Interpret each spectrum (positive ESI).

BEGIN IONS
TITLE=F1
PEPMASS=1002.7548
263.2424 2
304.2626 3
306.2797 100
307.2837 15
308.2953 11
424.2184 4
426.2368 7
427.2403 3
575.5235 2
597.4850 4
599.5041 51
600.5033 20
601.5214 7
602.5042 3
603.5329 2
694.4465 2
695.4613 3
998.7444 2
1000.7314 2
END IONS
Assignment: Likely formula C59H104NO9P ([M+H]+, ion C59H105NO9P+). Likely class: Glycerophospholipids. Confidence 0.92. RT 10.0 min.
Ranked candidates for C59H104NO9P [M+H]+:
- CCCCCC=CCC=CCCCCCCCC(=O)NCCOP(=O)(O)OCC(COC(=O)CCCCCCCC=CCC=CCCCCC)OC(=O)CCCCCCCC=CCC=CCCCCC: 0.30
- CCCC=CCC=CCCCCCCCC(=O)OCC(COP(=O)(O)OCCNC(=O)CCCCCCCC=CCC=CCCCCC)OC(=O)CCCCCCCCCC=CCC=CCCCCC: 0.06
- other: 0.64
Peaks:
- 599.5041: C39H67O4+
- 308.2953: C20H38NO+
- 306.2797: C20H36NO+

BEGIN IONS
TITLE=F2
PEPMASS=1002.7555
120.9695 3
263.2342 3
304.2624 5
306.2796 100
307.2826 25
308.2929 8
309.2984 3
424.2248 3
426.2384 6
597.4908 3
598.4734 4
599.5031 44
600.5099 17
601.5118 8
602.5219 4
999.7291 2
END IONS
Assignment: Likely formula C59H104NO9P ([M+H]+, ion C59H105NO9P+). Confidence 0.93. RT 9.5 min.
Ranked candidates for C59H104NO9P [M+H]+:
- CCCCCC=CCC=CCCCCCCCC(=O)NCCOP(=O)(O)OCC(COC(=O)CCCCCCCC=CCC=CCCCCC)OC(=O)CCCCCCCC=CCC=CCCCCC: 0.30
- CCCC=CCC=CCCCCCCCC(=O)OCC(COP(=O)(O)OCCNC(=O)CCCCCCCC=CCC=CCCCCC)OC(=O)CCCCCCCCCC=CCC=CCCCCC: 0.06
- other: 0.64
Peaks:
- 599.5031: C39H67O4+
- 426.2384: C22H37NO5P+
- 308.2929: C20H38NO+
- 306.2796: C20H36NO+
- 304.2624: C20H34NO+

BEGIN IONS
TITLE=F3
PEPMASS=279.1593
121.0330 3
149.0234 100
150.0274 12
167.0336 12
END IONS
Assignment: [M+H]+ of C16H22O4; best candidate, uncertain: MEHP, CCCCC(CC)COC(=O)c1ccccc1C(=O)O. Confidence 0.65. RT 7.4 min.
Ranked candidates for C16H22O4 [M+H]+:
- MEHP, CCCCC(CC)COC(=O)c1ccccc1C(=O)O: 0.65
- Octyl hydrogen phthalate, CCCCCCCCOC(=O)c1ccccc1C(=O)O: 0.04
- other: 0.31
Peaks:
- 167.0336: C8H7O4+
- 149.0234: C8H5O3+

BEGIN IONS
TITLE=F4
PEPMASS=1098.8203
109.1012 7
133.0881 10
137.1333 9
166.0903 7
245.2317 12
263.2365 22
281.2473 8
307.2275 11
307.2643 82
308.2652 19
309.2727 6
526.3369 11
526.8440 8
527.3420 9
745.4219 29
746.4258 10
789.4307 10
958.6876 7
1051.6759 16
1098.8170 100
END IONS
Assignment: No formula scored well. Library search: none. RT 11.5 min.

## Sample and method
Acquired on: maXis
Sample metadata: method: C18 RP-UHPLC, positive mode, maXis Impact; run type: blank
Dataset: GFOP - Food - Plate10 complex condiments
